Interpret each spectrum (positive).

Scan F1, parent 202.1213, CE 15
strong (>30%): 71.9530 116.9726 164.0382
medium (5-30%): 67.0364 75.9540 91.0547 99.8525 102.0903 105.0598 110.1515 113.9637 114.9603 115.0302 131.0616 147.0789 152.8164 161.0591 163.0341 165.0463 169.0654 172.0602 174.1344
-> Unassigned. The spectrum may be mixed. Retention 224 s.

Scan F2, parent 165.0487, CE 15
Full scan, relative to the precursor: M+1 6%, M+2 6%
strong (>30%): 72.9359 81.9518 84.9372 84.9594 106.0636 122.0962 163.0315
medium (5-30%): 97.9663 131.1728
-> Tentative composition C8H9N2S+. This scan alone may not settle the call. Some main peaks are unassigned, so the spectrum may be mixed. Retention 226 s.

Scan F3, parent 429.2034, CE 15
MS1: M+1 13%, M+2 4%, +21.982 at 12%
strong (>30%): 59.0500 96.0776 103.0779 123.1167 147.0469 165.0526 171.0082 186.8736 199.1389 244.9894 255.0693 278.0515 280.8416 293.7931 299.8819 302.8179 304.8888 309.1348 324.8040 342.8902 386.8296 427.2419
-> No annotation. Retention 223 s.

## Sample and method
Instrument: Waters SYNAPT G2-S
